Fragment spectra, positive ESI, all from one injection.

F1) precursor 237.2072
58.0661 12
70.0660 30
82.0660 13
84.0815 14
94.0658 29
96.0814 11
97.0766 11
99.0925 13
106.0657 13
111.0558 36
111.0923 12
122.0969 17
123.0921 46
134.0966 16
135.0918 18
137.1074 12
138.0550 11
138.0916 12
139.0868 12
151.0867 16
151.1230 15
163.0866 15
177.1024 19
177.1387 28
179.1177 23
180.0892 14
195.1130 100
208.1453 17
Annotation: Tentative composition C13H25N4+. Another ion of the same compound would help confirm this. The spectrum may be mixed. Eluted at 356 s. Energy setting: 40.
Fragment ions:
- 177.1387 C11H17N2+ (C2H8N2 lost)
- 151.1230 C9H15N2+ (C4H10N2 lost)
- 138.0916 C6H10N4+•
- 137.1074 C8H13N2+
- 123.0921 C7H11N2+
- 111.0923 C6H11N2+
- 106.0657 C7H8N+
- 99.0925 C5H11N2+
- 97.0766 C5H9N2+
- 96.0814 C6H10N+
- 94.0658 C6H8N+
- 84.0815 C5H10N+
- 82.0660 C5H8N+
- 70.0660 C4H8N+
- 58.0661 C3H8N+

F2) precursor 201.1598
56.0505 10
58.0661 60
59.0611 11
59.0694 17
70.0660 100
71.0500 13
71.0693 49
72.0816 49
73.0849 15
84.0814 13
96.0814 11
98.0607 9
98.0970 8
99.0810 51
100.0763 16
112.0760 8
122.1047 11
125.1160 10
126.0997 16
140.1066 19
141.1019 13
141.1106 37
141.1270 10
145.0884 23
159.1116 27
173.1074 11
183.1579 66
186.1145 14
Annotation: By mass alone: 112.0760 C6H10NO+, 100.0763 C5H10NO+, 99.0810 C6H11O+, 98.0970 C6H12N+, 98.0607 C5H8NO+, 96.0814 C6H10N+, 84.0814 C5H10N+, 72.0816 C4H10N+, 71.0500 C4H7O+, 70.0660 C4H8N+, 59.0611 C2H7N2+. Possible markers: 70.0660 (proline immonium). The spectrum may be mixed. Eluted at 356 s. Energy setting: 40.

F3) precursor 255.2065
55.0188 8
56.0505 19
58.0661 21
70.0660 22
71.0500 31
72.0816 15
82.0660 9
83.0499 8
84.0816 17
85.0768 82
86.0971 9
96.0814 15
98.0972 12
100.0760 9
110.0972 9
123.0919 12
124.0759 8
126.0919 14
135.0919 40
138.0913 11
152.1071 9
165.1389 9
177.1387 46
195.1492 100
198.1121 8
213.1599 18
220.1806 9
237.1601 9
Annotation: By mass alone: 126.0919 C7H12NO+, 124.0759 C7H10NO+, 123.0919 C7H11N2+, 110.0972 C7H12N+, 100.0760 C5H10NO+, 98.0972 C6H12N+, 96.0814 C6H10N+, 86.0971 C5H12N+, 85.0768 C4H9N2+, 84.0816 C5H10N+, 83.0499 C5H7O+, 82.0660 C5H8N+, 72.0816 C4H10N+, 71.0500 C4H7O+, 70.0660 C4H8N+. Possible markers: 84.0816 (lysine or pipecolate immonium), 70.0660 (proline immonium). The spectrum may be mixed. Eluted at 356 s. Energy setting: 40.

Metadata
Organism or sample type: Mus musculus
Mass spectrometer: Thermo Q Exactive Plus Orbitrap
Material: heart
Method: positive ion mode, reversed phase C18
Time: 8 weeks post-surgery
Treatment: transverse aortic constriction
Genotype: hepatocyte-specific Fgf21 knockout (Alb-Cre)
Sample metadata: surgery: TAC
Data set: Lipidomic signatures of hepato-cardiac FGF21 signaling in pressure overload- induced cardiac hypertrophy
